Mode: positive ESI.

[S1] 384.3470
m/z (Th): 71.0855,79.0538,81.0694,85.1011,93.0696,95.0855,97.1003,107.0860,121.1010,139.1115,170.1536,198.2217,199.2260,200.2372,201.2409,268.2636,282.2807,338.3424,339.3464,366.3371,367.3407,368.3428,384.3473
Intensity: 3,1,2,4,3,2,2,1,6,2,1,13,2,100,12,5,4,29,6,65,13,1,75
ann: -,-,-,C6H13+,-,-,-,-,C9H13+,-,-,C13H28N+,-,C13H30N+,-,C17H34NO+,-,-,-,C23H44NO2+,-,-,C23H46NO3+ (precursor)
What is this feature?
Likely formula C23H45NO3 ([M+H]+, ion C23H46NO3+). Class: Fatty Acyls. Confidence 0.99. RT = 14.9 min.
Structure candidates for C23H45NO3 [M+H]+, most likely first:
CCCCCCCCCCCCCNC(=O)CCCCCCCCC(=O)O (in silico) (0.11)
CCCCCCCCCCCCN(C)C(=O)CCCCCCCCC(=O)O (in silico) (0.03)
other (0.86)

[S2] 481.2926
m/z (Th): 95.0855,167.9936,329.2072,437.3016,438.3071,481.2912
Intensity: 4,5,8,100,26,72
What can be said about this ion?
Losses from the precursor: CO2 to 437.3016. Ranked ion formulas (unconfirmed): C23H46O8P+ (67% of fragment height). RT = 15.0 min

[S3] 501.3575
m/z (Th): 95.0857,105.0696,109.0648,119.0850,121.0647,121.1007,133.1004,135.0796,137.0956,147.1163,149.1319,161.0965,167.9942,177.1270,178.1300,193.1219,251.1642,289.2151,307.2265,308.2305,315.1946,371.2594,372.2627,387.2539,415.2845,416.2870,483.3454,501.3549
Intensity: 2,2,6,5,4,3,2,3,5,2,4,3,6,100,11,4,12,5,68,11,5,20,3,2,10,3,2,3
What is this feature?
By mass alone: 119.0850 C9H11+, 109.0648 C7H9O+. RT = 15.0 min

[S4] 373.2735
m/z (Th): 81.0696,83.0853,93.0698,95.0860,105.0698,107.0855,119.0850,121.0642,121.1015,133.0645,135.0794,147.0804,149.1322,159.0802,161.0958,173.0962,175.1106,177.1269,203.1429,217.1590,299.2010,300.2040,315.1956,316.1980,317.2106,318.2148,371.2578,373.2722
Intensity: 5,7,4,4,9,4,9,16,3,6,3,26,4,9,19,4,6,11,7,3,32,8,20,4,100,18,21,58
ann: C6H9+,C6H11+,C7H9+,-,C8H9+,-,C9H11+,C8H9O+,-,C9H9O+,-,C10H11O+,-,C11H11O+,C11H13O+,C12H13O+,C12H15O+,C12H17O+,C14H19O+,-,C20H27O2+,-,C20H27O3+,-,C20H29O3+,-,-,C24H37O3+ (precursor)
What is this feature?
Likely formula C24H36O3 ([M+H]+, ion C24H37O3+). Confidence 0.85. RT = 15.1 min

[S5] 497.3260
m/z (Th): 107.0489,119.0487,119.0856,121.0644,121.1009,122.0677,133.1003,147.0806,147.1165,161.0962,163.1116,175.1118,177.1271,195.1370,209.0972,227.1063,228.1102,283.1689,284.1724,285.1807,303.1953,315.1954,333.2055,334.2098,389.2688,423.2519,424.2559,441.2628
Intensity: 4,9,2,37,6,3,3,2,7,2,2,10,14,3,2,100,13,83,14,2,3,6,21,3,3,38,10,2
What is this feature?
Ranked ion formulas (unconfirmed): C31H45O5+ (83% of fragment height). Under C31H45O5+: fragment formulas: 423.2519 C27H35O4+, 333.2055 C20H29O4+, 315.1954 C20H27O3+, 283.1689 C19H23O2+, 227.1063 C15H15O2+, 177.1271 C12H17O+, 175.1118 C12H15O+, 147.1165 C11H15+, 121.1009 C9H13+, 121.0644 C8H9O+, 119.0487 C8H7O+. RT = 15.1 min

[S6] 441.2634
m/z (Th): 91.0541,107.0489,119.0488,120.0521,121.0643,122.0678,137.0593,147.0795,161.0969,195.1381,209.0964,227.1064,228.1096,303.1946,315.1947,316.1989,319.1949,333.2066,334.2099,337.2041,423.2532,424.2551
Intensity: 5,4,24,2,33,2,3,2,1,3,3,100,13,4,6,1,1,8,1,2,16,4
ann: C7H7+,C7H7O+,C8H7O+,-,C8H9O+,-,-,-,-,-,-,C15H15O2+,-,-,C20H27O3+,-,-,-,-,-,C27H35O4+,-
What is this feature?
Best ion formula, uncertain: C27H37O5+. Confidence 0.83. RT = 15.1 min

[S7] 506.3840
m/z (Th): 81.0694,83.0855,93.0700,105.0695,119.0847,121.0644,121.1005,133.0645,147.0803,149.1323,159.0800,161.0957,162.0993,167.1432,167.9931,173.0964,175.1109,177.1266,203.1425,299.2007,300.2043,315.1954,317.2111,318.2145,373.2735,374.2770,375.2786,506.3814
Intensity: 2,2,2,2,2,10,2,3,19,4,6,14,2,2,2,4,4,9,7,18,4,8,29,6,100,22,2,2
ann: -,-,-,-,-,C8H9O+,-,-,C10H11O+,C11H17+,C11H11O+,C11H13O+,-,-,-,C12H13O+,-,C12H17O+,C14H19O+,-,-,-,C20H29O3+,-,C24H37O3+,-,-,C30H52NO5+ (precursor)
Identity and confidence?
Best ion formula, uncertain: C30H52NO5+. Another ion of the same compound would help confirm this. Confidence 0.82. RT = 15.1 min

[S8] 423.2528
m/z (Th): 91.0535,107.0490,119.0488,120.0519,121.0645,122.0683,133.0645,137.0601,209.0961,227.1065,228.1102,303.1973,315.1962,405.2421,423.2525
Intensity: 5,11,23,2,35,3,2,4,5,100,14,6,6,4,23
ann: C7H7+,C7H7O+,C8H7O+,-,C8H9O+,-,-,C8H9O2+,C15H13O+,C15H15O2+,-,-,-,-,C27H35O4+ (precursor)
Annotation?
Best ion formula, uncertain: C27H35O4+. Confidence 0.66. RT = 15.1 min

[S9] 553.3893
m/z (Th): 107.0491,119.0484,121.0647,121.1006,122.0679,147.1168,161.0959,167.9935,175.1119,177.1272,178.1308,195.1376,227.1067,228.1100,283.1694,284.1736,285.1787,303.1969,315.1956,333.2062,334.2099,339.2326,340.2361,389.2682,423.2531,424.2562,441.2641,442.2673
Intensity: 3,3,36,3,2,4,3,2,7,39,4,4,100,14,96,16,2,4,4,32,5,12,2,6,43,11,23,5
ann: -,-,C8H9O+,-,-,-,-,-,C12H15O+,C12H17O+,-,C12H19O2+,C15H15O2+,-,C19H23O2+,-,-,-,C20H27O3+,C20H29O4+,-,-,-,C24H37O4+,C27H35O4+,-,C27H37O5+,-
What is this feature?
Likely formula C35H52O5 ([M+H]+, ion C35H53O5+). Confidence 0.75. RT = 15.1 min

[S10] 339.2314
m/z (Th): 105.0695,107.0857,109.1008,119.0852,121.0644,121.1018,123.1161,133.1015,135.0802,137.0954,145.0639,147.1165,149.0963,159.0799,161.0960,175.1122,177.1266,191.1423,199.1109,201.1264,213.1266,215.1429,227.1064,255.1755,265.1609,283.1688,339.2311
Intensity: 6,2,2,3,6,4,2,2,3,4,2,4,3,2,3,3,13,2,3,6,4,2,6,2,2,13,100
ann: C8H9+,C8H11+,C8H13+,C9H11+,C8H9O+,C9H13+,C9H15+,C10H13+,C9H11O+,C9H13O+,C10H9O+,C11H15+,C10H13O+,C11H11O+,C11H13O+,C12H15O+,C12H17O+,C13H19O+,C14H15O+,C14H17O+,C15H17O+,C15H19O+,C15H15O2+,-,-,C19H23O2+,C23H31O2+ (precursor)
Which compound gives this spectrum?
Best ion formula, uncertain: C23H31O2+. Confidence 0.66. RT = 15.2 min

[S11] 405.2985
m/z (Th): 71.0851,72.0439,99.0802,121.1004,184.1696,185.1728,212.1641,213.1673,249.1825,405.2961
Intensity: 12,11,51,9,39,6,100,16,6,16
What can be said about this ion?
By mass alone: 121.1004 C9H13+, 99.0802 C6H11O+, 72.0439 C3H6NO+, 71.0851 C5H11+. RT = 15.3 min

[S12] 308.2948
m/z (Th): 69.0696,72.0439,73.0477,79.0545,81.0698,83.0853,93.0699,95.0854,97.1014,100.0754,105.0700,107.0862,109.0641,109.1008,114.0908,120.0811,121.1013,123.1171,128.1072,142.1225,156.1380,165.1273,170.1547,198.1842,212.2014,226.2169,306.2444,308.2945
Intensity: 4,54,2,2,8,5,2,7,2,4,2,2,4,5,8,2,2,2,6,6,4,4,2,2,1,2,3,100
ann: C5H9+,C3H6NO+,-,-,C6H9+,C6H11+,C7H9+,C7H11+,-,C5H10NO+,C8H9+,-,C7H9O+,C8H13+,C6H12NO+,C8H10N+,-,C9H15+,C7H14NO+,C8H16NO+,C9H18NO+,C11H17O+,-,-,-,-,-,C20H38NO+ (precursor)
What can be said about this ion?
Best ion formula, uncertain: C20H38NO+. The call may need more than this one scan. Confidence 0.77. RT = 15.4 min

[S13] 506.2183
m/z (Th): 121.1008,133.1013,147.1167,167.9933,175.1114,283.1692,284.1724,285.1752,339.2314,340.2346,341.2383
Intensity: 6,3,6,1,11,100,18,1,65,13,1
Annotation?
By mass alone: 147.1167 C11H15+, 121.1008 C9H13+. RT = 15.5 min

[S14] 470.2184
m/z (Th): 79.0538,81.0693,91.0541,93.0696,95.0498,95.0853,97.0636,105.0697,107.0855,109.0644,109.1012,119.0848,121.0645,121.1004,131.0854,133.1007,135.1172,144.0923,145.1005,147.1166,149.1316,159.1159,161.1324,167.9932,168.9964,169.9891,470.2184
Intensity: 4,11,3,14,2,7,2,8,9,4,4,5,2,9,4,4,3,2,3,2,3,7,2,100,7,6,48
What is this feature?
By mass alone: 159.1159 C12H15+, 121.1004 C9H13+, 119.0848 C9H11+, 107.0855 C8H11+, 105.0697 C8H9+, 95.0853 C7H11+, 93.0696 C7H9+, 81.0693 C6H9+. RT = 15.6 min

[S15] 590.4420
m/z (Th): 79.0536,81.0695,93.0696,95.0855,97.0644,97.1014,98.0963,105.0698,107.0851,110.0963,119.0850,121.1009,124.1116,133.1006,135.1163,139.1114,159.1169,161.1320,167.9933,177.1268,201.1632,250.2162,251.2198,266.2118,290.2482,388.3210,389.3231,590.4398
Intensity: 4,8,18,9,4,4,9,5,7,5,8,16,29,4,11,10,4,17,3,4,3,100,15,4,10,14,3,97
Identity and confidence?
Ranked ion formulas (unconfirmed): C35H60NO6+ (94% of fragment height). Under C35H60NO6+: fragments: 388.3210 C25H42NO2+, 290.2482 C19H32NO+, 250.2162 C16H28NO+, 161.1320 C12H17+, 139.1114 C9H15O+, 135.1163 C10H15+, 133.1006 C10H13+, 121.1009 C9H13+, 119.0850 C9H11+, 107.0851 C8H11+, 105.0698 C8H9+, 95.0855 C7H11+, 93.0696 C7H9+, 81.0695 C6H9+. RT = 15.8 min

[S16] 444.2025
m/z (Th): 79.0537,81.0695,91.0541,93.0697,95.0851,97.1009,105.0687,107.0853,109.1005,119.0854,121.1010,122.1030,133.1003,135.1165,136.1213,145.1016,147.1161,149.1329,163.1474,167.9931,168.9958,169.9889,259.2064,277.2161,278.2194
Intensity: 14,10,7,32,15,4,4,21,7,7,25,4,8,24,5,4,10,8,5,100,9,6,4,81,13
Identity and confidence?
By mass alone: 147.1161 C11H15+, 135.1165 C10H15+, 133.1003 C10H13+, 121.1010 C9H13+, 119.0854 C9H11+, 109.1005 C8H13+, 107.0853 C8H11+, 95.0851 C7H11+, 93.0697 C7H9+, 91.0541 C7H7+, 81.0695 C6H9+, 79.0537 C6H7+. RT = 15.9 min

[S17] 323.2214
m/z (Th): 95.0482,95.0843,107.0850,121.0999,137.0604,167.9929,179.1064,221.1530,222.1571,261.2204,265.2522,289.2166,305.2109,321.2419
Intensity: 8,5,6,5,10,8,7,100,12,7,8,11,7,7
ann: C6H7O+,C7H11+,C8H11+,-,-,-,C11H15O2+,C14H21O2+,-,C18H29O+,-,-,C19H29O3+,-
Identity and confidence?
Best ion formula, uncertain: C19H31O4+. Confidence 0.60. RT = 16.0 min

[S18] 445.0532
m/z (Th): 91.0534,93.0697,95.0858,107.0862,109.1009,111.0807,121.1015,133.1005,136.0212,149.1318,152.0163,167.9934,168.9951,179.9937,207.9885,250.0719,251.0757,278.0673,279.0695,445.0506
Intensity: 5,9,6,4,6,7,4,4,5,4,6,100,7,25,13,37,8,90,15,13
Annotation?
By mass alone: 111.0807 C7H11O+, 109.1009 C8H13+, 95.0858 C7H11+, 93.0697 C7H9+, 91.0534 C7H7+. RT = 16.0 min

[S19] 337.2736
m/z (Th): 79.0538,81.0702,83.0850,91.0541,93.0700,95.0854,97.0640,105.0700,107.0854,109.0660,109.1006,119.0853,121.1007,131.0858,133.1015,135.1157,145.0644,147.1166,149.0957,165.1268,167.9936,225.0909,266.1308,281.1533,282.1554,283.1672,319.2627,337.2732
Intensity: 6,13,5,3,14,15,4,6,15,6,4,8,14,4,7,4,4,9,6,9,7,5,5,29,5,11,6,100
ann: C6H7+,C6H9+,C6H11+,C7H7+,C7H9+,C7H11+,C6H9O+,C8H9+,C8H11+,-,C8H13+,C9H11+,C9H13+,C10H11+,C10H13+,C10H15+,C10H9O+,C11H15+,C10H13O+,C11H17O+,-,-,-,-,-,-,C21H35O2+,C21H37O3+ (precursor)
What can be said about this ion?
Ion formula C21H37O3+; adduct and structure open. Confidence 0.99. RT = 16.1 min

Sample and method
Organism or sample type: Burkholderia cenocepacia
Mass spectrometer: impact II
Medium: M9 minimal medium
Method: positive mode, impact II
Strain: J2315
Extract: C18 SPE
Project: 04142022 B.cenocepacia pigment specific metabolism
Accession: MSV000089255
